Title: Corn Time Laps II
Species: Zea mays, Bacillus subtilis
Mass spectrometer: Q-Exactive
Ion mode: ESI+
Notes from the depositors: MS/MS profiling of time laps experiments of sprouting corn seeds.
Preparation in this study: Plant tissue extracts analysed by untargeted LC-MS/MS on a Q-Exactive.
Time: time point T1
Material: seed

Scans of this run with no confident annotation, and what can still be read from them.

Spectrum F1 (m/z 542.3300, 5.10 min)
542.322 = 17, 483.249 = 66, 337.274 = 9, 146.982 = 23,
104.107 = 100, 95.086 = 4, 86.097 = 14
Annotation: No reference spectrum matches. No confident formula. Small ions: 104.107 C5H14NO+, 86.097 C5H12N+. Commonly read as 104.107 (choline), though other structures fit.

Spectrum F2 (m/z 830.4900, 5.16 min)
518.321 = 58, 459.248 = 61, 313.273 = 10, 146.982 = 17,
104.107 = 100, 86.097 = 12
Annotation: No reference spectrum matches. No confident formula. Small ions: 104.107 C5H14NO+, 86.097 C5H12N+. Commonly read as 104.107 (choline), though other structures fit.

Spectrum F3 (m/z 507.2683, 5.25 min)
507.268 = 100 <C22H45NaO9P+ precursor>, 489.259 = 5 <C22H43NaO8P+>, 433.233 = 4, 415.223 = 14,
371.162 = 15, 313.273 = 50 <C19H37O3+>, 269.066 = 2, 269.040 = 7,
195.003 = 76 <C3H9NaO6P+>, 176.992 = 37 <C3H7NaO5P+>, 170.092 = 19, 156.076 = 5,
148.060 = 3, 130.050 = 2, 110.071 = 20, 109.101 = 4 <C8H13+>,
106.938 = 2, 97.101 = 2, 95.086 = 3, 87.977 = 2,
83.086 = 2, 81.070 = 4 <C6H9+>
Annotation: Likely the lipid LPG 16:0 (C22H45O9P, [M+Na]+).

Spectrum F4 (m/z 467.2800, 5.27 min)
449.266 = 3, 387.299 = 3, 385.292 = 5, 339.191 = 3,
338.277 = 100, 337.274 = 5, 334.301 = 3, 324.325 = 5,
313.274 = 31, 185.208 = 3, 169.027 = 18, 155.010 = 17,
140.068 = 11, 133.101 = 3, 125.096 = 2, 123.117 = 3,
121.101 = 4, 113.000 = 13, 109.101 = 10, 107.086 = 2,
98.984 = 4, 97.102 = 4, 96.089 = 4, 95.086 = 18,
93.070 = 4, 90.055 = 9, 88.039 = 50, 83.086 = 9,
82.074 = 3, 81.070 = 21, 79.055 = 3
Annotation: Ion formula probably C22H44O8P+. This scan alone may not settle the call. Much of the strong signal is not assigned to this ion.

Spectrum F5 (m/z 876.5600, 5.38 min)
599.504 = 100 <C39H67O4+>, 447.347 = 3, 263.237 = 6 <C18H31O+>, 175.148 = 2,
163.148 = 3, 161.132 = 2, 146.982 = 3, 137.133 = 2,
133.101 = 6 <C10H13+>, 123.117 = 6 <C9H15+>, 121.101 = 7 <C9H13+>, 119.086 = 2,
109.101 = 9 <C8H13+>, 107.086 = 6 <C8H11+>, 97.101 = 3, 95.086 = 22 <C7H11+>,
93.070 = 10 <C7H9+>, 91.054 = 3, 81.070 = 33 <C6H9+>, 79.054 = 6 <C6H7+>
Annotation: Tentatively the lipid PI 36:4 (C45H79O13P, [M+NH4]+).

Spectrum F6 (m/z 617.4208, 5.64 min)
617.417 = 18 <C40H57O5+ precursor>, 599.405 = 5, 299.200 = 5 <C20H27O2+>, 287.201 = 7 <C19H27O2+>,
223.148 = 6 <C17H19+>, 221.154 = 100 <C14H21O2+>, 221.133 = 7 <C17H17+>, 203.142 = 24 <C14H19O+>,
197.133 = 6 <C15H17+>, 195.117 = 5 <C15H15+>, 181.123 = 16 <C11H17O2+>, 171.116 = 5 <C13H15+>,
165.091 = 56 <C10H13O2+>, 163.112 = 7 <C11H15O+>, 161.094 = 5, 159.117 = 13 <C12H15+>,
157.101 = 12 <C12H13+>, 155.106 = 7 <C9H15O2+>, 151.076 = 13 <C9H11O2+>, 147.080 = 19 <C10H11O+>,
145.101 = 12 <C11H13+>, 143.086 = 6 <C11H11+>, 139.111 = 6 <C9H15O+>, 137.096 = 7 <C9H13O+>,
131.086 = 11 <C10H11+>, 125.096 = 12 <C8H13O+>, 123.081 = 6 <C8H11O+>, 121.101 = 6 <C9H13+>,
119.086 = 16 <C9H11+>, 113.096 = 7 <C7H13O+>, 107.086 = 24 <C8H11+>, 105.070 = 6 <C8H9+>,
97.065 = 6 <C6H9O+>, 95.086 = 5 <C7H11+>, 93.070 = 14 <C7H9+>, 83.086 = 30 <C6H11+>
Annotation: Ion C40H57O5+, likely [M+H]+ of C40H56O5; structure open. Likely class: Prenol lipids.

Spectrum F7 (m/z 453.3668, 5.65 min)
378.338 = 3, 350.342 = 12 <C23H44NO+>, 86.097 = 100 <C5H12N+>
Annotation: Ion formula probably C26H49N2O4+.
Possible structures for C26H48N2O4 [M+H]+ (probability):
  CCCCCCCCC=CCCCCCCCC(=O)NC(C(=O)NCC(=O)O)C(C)CC (in silico) (0.10)
  not listed (0.90)

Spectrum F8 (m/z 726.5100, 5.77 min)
597.488 = 100, 447.347 = 2, 261.222 = 3, 175.148 = 2,
169.026 = 6 <C4H10O5P+>, 161.133 = 3, 149.133 = 5 <C11H17+>, 147.117 = 3,
135.117 = 7 <C10H15+>, 133.102 = 6 <C10H13+>, 123.117 = 3, 121.101 = 9 <C9H13+>,
119.086 = 6 <C9H11+>, 113.000 = 2, 109.101 = 10 <C8H13+>, 107.086 = 8 <C8H11+>,
105.070 = 2, 97.101 = 2, 95.085 = 20 <C7H11+>, 93.070 = 12 <C7H9+>,
91.054 = 7 <C7H7+>, 83.086 = 6 <C6H11+>, 81.070 = 20 <C6H9+>, 79.054 = 9 <C6H7+>
Annotation: Tentatively CCC=CCC=CCC=CCCCCCCCC(=O)OC(COC(=O)CCCCCCCC=CCC=CCCCCC)COP(=O)(O)OC or a related isomer (C40H69O8P, [M+NH4]+).
Possible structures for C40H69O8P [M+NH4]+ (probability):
  CCC=CCC=CCC=CCCCCCCCC(=O)OC(COC(=O)CCCCCCCC=CCC=CCCCCC)COP(=O)(O)OC (0.66)
  CCC=CCC=CCC=CCCCCCCCCCC(=O)OC(COC(=O)CCCCCCCC=CCC=CCCC)COP(=O)(O)OC (0.04)
  not listed (0.30)

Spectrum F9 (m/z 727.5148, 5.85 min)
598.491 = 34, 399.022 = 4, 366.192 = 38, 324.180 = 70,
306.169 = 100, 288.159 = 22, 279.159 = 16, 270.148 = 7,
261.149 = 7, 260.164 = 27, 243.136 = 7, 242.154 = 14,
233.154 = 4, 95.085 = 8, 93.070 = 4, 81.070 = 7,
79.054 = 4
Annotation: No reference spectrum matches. No confident formula. Small ions: 95.085 C7H11+, 81.070 C6H9+.

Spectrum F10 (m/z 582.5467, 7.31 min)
582.545 = 10 <C36H72NO4+ precursor>, 564.535 = 100 <C36H70NO3+>, 546.522 = 10 <C36H68NO2+>, 489.177 = 2,
346.098 = 2, 318.299 = 19 <C18H40NO3+>, 301.172 = 2, 300.289 = 36 <C18H38NO2+>,
282.279 = 60 <C18H36NO+>, 270.278 = 4, 265.253 = 14 <C18H33O+>, 264.268 = 45 <C18H34N+>,
252.269 = 7 <C17H34N+>, 247.242 = 2, 135.117 = 3, 123.116 = 2,
121.101 = 3, 109.101 = 4 <C8H13+>, 97.101 = 4, 95.085 = 13 <C7H11+>,
93.070 = 4, 83.086 = 8 <C6H11+>, 81.070 = 8 <C6H9+>, 79.054 = 2
Annotation: Tentatively the lipid Cer 36:1;O3 (C36H71NO4, [M+H]+).

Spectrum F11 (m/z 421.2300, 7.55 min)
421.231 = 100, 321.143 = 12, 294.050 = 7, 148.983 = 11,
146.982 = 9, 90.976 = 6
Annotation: [M+Na]+ of C18H39O7P; best candidate, uncertain: Tri(butoxyethyl)phosphate, CCCCOCCOP(=O)(OCCOCCCC)OCCOCCCC.
